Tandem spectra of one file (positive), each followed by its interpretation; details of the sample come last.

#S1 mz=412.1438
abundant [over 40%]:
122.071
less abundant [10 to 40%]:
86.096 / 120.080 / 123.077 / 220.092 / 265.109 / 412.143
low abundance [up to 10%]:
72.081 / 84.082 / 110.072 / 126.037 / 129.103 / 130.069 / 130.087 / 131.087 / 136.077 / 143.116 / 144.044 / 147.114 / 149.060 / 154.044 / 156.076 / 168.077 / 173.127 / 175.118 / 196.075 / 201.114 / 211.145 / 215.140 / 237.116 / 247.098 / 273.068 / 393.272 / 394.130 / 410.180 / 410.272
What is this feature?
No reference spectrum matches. Ranked ion formulas (unconfirmed): C20H22N5O3S+ (score 0.41, explains 84%). Fragments with one fitting formula: 129.103 C6H13N2O+, 122.071 C6H8N3+, 86.096 C5H12N+. It comes off at 3.8 min.

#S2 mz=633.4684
abundant [over 40%]:
337.235 [C18H34NaO4+] / 633.470 [C36H66NaO7+ precursor]
low abundance [up to 10%]:
161.131 / 243.219 / 279.232 [C18H31O2+] / 280.237 / 297.245 / 319.223 / 320.228 / 335.195 / 335.222 [C20H31O4+] / 338.237 / 339.238 / 353.227 / 354.234 / 501.329 / 630.399 / 631.285 / 631.455
What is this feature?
Best ion formula, uncertain: C36H66NaO7+. It comes off at 8.2 min.
Structure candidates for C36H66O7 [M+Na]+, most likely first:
- CCCCCC=CCC(O)C(O)CCCCCCCC(=O)OC(CCCCCCCC(=O)O)C(O)CC=CCCCCC (in silico) 0.06
- CCCCCC=CCC(O)C(O)CCCCCCCC(=O)OC(CC=CCCCCC)C(O)CCCCCCCC(=O)O (in silico) 0.03
- CCCCCCC(O)CC=CCCCCCCC(O)C(=O)OC(CCCCCCC=CCC(O)CCCCCC)C(=O)O (in silico) 0.03
- none of these 0.88

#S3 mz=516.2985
abundant [over 40%]:
126.022 [C2H8NO3S+] / 337.251 / 462.268 [C26H40NO4S+ loss of 3 H2O]
less abundant [10 to 40%]:
86.099 / 120.082 [C8H10N+] / 121.103 / 145.100 / 159.116 [C12H15+] / 161.132 [C12H17+] / 171.114 / 173.134 / 175.110 / 175.146 / 199.150 / 208.066 / 213.163 / 223.146 / 227.144 [C16H19O+] / 241.192 / 319.245 [C21H35S+] / 338.255 / 355.264 [C24H35O2+] / 463.270 / 480.278 [C26H42NO5S+ loss of 2 H2O]
low abundance [up to 10%]:
110.073 / 133.099 / 147.115 / 180.103 [C10H14NO2+] / 185.132 / 187.150 / 201.128 [C14H17O+] / 201.162 / 225.161 / 263.175 / 356.263 [C20H38NO2S+] / 481.285
What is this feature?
Ion C26H46NO7S+, likely [M+H]+ of C26H45NO7S; structure open. Class: Steroids and steroid derivatives. It comes off at 4.6 min.
Structure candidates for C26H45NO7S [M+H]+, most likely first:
- taurohyocholic acid, CC(CCC(=O)NCCS(=O)(=O)O)C1CCC2C3C(O)C(O)C4CC(O)CCC4(C)C3CCC12C 0.30
- none of these 0.70

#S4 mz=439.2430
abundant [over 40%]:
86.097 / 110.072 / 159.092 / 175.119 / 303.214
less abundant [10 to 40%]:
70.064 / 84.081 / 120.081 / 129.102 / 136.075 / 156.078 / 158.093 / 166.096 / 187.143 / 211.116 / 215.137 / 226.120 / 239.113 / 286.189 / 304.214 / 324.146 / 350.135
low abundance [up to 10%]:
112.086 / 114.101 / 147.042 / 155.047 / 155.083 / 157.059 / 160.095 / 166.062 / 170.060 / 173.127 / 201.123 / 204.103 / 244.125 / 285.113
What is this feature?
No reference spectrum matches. Formula: undetermined. Fragments with one fitting formula: 159.092 C10H11N2+, 120.081 C8H10N+, 84.081 C5H10N+. Often a marker: 159.092 (tryptophan immonium), 120.081 (phenylalanine immonium), 84.081 (lysine or pipecolate immonium); isomers are possible. It comes off at 3.8 min.

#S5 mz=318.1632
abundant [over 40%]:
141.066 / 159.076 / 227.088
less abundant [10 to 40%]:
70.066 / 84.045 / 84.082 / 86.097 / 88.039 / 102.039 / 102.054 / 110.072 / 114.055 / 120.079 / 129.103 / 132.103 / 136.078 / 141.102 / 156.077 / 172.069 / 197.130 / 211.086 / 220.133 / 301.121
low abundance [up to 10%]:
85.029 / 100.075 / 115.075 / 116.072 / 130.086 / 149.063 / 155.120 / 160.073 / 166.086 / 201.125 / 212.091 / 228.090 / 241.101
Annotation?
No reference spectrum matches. Formula: undetermined. Fragments with one fitting formula: 129.103 C6H13N2O+, 114.055 C5H8NO2+, 102.054 C4H8NO2+, 88.039 C3H6NO2+, 86.097 C5H12N+, 84.045 C4H6NO+. Often a marker: 86.097 (leucine or isoleucine immonium), 84.045 (glutamate or glutamine fragment); isomers are possible. It comes off at 3.0 min.

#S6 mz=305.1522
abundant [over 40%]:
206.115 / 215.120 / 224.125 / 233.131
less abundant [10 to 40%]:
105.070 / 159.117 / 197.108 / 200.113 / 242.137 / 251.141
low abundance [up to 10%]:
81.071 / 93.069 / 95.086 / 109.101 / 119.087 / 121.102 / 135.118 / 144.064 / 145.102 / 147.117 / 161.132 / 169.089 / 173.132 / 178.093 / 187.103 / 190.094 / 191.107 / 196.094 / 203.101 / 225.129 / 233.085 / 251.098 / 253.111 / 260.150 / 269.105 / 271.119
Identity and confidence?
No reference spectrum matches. Formula: undetermined. Fragments with one fitting formula: 161.132 C12H17+, 159.117 C12H15+, 147.117 C11H15+, 145.102 C11H13+, 135.118 C10H15+, 121.102 C9H13+, 105.070 C8H9+, 95.086 C7H11+. It comes off at 5.2 min.

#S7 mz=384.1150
abundant [over 40%]:
252.073 [C9H10N5O4+]
less abundant [10 to 40%]:
120.082 [C8H10N+] / 136.074 / 162.077 [C7H8N5+] / 188.057 [C8H6N5O+] / 234.061 [C8H12NO7+]
low abundance [up to 10%]:
84.082 / 86.097 [C5H12N+] / 110.073 / 116.071 [C5H10NO2+] / 129.103 [C6H13N2O+] / 130.087 [C6H12NO2+] / 147.114 / 152.065 / 156.075 / 159.078 / 162.057 / 184.072 [C7H10N3O3+] / 188.178 / 192.054 / 202.107 / 206.067 / 215.139 / 220.114 / 229.116 / 246.007 / 251.993 / 253.075 / 261.064 / 264.018 / 278.110 / 282.027 / 299.210 / 325.968 / 361.987 / 382.185
Identity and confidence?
Likely S-N6-succinyladenosine, O=C(O)CC(Nc1ncnc2c1ncn2C1OC(CO)C(O)C1O)C(=O)O (C14H17N5O8, [M+H]+). Class: Purine nucleosides. It comes off at 3.1 min.
Structure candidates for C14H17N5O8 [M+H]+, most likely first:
- S-N6-succinyladenosine, O=C(O)CC(Nc1ncnc2c1ncn2C1OC(CO)C(O)C1O)C(=O)O 0.89
- none of these 0.11

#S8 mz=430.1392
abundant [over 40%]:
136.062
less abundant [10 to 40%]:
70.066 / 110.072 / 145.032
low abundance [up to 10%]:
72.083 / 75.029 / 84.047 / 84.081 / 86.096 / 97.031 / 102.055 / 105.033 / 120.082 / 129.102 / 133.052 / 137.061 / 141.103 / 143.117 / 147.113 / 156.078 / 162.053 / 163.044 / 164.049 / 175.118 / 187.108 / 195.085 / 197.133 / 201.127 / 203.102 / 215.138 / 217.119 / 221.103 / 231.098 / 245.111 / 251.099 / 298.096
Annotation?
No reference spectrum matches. Formula: undetermined. Fragments with one fitting formula: 147.113 C6H15N2O2+, 141.103 C7H13N2O+, 136.062 C5H6N5+, 110.072 C5H8N3+, 86.096 C5H12N+, 84.081 C5H10N+. Often a marker: 136.062 (protonated adenine), 110.072 (histidine immonium); isomers are possible. It comes off at 3.3 min.

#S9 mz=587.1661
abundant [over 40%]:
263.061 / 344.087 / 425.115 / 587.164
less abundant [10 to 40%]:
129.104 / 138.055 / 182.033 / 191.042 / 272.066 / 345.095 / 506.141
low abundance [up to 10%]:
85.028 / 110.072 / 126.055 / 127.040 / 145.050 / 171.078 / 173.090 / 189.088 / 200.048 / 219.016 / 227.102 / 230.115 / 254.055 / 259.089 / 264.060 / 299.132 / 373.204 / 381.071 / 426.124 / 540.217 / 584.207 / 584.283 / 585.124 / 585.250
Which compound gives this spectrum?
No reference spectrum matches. Formula: undetermined. Losses from the precursor: C6H10O5 to 425.115, C12H20O10 to 263.061. Fragments with one fitting formula: 85.028 C4H5O2+. It comes off at 3.0 min.

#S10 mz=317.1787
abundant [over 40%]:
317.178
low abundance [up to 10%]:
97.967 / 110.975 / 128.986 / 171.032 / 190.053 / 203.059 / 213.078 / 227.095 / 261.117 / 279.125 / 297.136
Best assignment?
Likely calcium adduct ion: CaC15H32NOCl+. It comes off at 8.1 min.

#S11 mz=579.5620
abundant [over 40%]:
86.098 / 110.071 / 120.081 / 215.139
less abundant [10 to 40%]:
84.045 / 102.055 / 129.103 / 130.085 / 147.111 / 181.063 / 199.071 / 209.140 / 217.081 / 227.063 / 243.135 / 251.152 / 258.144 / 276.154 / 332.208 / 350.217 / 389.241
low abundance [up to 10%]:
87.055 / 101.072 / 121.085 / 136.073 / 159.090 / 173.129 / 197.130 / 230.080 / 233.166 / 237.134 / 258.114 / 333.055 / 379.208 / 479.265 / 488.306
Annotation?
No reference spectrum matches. Formula: undetermined. Fragments with one fitting formula: 129.103 C6H13N2O+, 120.081 C8H10N+, 110.071 C5H8N3+, 102.055 C4H8NO2+, 87.055 C3H7N2O+, 84.045 C4H6NO+. Often a marker: 120.081 (phenylalanine immonium), 110.071 (histidine immonium), 84.045 (glutamate or glutamine fragment); isomers are possible. It comes off at 4.5 min.

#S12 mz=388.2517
abundant [over 40%]:
126.022 [C2H8NO3S+]
less abundant [10 to 40%]:
81.071 / 98.975 [H3O4S+] / 109.102 [C8H13+] / 147.118 [C11H15+] / 168.981 / 172.978 / 201.167 [C12H25S+] / 214.985 / 232.998 / 263.233
low abundance [up to 10%]:
93.068 / 95.085 [C7H11+] / 107.086 [C8H11+] / 108.011 [C2H6NO2S+] / 119.086 [C9H11+] / 123.119 / 135.113 / 137.132 [C10H17+] / 149.131 / 154.965 / 196.976 / 202.166 / 205.195 [C15H25+] / 215.178 / 245.222 / 355.266
Best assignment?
A weak lead: FA 18:2 amide of taurine, C20H37NO4S, [M+H]+. It comes off at 7.0 min.

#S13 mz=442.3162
abundant [over 40%]:
371.258 [C24H35O3+ loss of H9NO3]
less abundant [10 to 40%]:
372.261 / 389.271 [C24H37O4+ loss of 2 H2O + NH3]
low abundance [up to 10%]:
93.071 / 105.071 / 107.085 / 119.085 / 131.087 / 145.100 / 147.116 [C11H15+] / 149.132 / 155.070 [C8H11O3+] / 157.100 / 159.117 [C12H15+] / 161.131 / 171.117 / 173.131 / 175.149 / 185.133 / 197.130 / 199.147 / 213.163 / 227.181 / 241.191 / 254.202 / 261.150 / 262.159 / 263.165 / 275.162 / 315.195 / 325.252 / 353.246 / 373.263 / 390.270 / 399.228 / 427.212
What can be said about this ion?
Tentatively alpha-Phocaecholic acid, CC(CC(O)C(=O)O)C1CCC2C3C(O)CC4CC(O)CCC4(C)C3CC(O)C12C or a related isomer (C24H40O6, [M+NH4]+). Class: Steroids and steroid derivatives. It comes off at 5.0 min.
Structure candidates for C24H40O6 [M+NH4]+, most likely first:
- alpha-Phocaecholic acid, CC(CC(O)C(=O)O)C1CCC2C3C(O)CC4CC(O)CCC4(C)C3CC(O)C12C 0.29
- CC(CC(O)C(=O)O)C1CC(O)C2C3C(O)CC4CC(O)CCC4(C)C3CCC12C 0.11
- 1b,3a,7b-Trihydroxy-5b-cholanoic acid, CC12CCC3C(C(O)CC4CC(O)CC(O)C43C)C1CCC2C(O)CCCC(=O)O 0.08
- CC(CCC(=O)O)C1CCC2C3C(O)CC4CC(O)CCC4(CO)C3CC(O)C12C 0.04
- CC(CCC(=O)O)C1(O)CCC2C3C(O)CC4CC(O)CCC4(C)C3CC(O)C21C 0.03
- none of these 0.45

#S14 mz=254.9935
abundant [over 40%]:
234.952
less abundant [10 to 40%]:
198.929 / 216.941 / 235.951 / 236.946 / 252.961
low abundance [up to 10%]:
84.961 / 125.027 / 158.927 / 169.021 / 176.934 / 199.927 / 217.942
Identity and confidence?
Likely inorganic or metal-containing ion. It comes off at 2.6 min.

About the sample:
Organism: Mus musculus
MS platform: maXis
Preparation in this study: C18 reversed-phase UHPLC, Bruker maXis Impact QTOF, positive polarity LC-MS/MS.
Method: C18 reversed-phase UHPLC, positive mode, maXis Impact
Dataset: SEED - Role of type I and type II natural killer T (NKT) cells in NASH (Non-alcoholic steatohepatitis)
